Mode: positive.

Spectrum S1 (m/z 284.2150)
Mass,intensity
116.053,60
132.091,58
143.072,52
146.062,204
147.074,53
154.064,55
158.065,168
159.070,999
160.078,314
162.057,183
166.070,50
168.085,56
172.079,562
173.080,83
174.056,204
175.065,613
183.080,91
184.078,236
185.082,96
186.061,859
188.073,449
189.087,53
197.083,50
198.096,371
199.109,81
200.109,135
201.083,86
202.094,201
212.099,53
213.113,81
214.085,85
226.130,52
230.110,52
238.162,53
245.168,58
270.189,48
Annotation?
Reads as calcium adduct ion (CaC14H32N2O+). This scan alone may not settle the call. Elutes at 4.5 min.

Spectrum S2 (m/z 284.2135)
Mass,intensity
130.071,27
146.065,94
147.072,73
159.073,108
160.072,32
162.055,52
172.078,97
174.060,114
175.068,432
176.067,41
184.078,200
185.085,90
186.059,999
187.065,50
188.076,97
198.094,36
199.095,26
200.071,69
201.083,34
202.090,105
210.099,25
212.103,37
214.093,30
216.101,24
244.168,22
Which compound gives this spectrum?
Reads as calcium adduct ion (CaC14H32N2O+). Elutes at 4.6 min.

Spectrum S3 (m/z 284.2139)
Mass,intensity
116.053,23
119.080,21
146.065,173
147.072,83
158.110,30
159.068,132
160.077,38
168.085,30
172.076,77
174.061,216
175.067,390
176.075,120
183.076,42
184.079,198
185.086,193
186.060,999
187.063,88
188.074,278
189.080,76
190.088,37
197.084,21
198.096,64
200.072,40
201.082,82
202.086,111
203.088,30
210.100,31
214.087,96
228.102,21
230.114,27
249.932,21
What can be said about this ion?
Reads as calcium adduct ion (CaC14H32N2O+). Elutes at 4.6 min.

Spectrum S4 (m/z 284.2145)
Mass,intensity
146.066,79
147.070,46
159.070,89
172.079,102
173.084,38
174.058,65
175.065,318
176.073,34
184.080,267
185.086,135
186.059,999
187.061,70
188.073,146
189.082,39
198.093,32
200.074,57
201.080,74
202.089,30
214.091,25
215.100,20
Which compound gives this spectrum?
Reads as calcium adduct ion (CaC14H32N2O+). This scan alone may not settle the call. Elutes at 4.7 min.

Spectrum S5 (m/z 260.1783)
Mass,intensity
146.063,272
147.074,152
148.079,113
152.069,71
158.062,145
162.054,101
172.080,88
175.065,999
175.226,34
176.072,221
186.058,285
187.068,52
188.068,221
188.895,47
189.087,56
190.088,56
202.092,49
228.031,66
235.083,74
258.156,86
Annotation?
Reads as calcium adduct ion (CaC11H28N2O2+). Elutes at 4.8 min.

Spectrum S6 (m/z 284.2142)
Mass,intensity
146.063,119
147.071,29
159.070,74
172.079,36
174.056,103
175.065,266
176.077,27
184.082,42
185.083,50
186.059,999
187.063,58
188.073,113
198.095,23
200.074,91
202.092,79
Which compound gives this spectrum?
Reads as calcium adduct ion (CaC14H32N2O+). Elutes at 4.8 min.

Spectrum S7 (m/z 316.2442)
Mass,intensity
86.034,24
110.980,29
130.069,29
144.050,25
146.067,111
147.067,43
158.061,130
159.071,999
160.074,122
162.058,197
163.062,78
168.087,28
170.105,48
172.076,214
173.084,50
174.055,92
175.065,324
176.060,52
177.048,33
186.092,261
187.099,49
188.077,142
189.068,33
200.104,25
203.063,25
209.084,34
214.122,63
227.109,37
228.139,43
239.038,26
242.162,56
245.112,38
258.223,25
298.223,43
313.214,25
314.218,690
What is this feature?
Reads as calcium adduct ion (CaC15H36N2O2+). This scan alone may not settle the call. Elutes at 5.1 min.

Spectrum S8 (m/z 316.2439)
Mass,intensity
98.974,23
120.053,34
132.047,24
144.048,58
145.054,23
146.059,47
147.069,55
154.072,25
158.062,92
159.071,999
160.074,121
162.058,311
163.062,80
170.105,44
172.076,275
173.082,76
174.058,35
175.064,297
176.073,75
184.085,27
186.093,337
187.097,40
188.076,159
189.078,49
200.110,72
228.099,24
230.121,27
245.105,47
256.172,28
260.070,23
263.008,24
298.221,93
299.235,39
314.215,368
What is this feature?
Reads as calcium adduct ion (CaC15H36N2O2+). This scan alone may not settle the call. Elutes at 5.2 min.

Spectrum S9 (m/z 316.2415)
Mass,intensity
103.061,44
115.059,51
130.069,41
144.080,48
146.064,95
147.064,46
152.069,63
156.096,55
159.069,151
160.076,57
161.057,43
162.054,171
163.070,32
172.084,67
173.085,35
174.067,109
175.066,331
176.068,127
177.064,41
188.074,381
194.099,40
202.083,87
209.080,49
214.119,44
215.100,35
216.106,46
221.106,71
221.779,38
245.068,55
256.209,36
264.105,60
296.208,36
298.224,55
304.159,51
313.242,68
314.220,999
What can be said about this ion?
Reads as calcium adduct ion (CaC15H36N2O2+). This scan alone may not settle the call. Elutes at 5.2 min.

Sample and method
Species: Pseudomonas aeruginosa
MS platform: microTOF LC
Extract: ethyl acetate/methanol
Genotype: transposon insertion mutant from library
Strain: PA14
Study: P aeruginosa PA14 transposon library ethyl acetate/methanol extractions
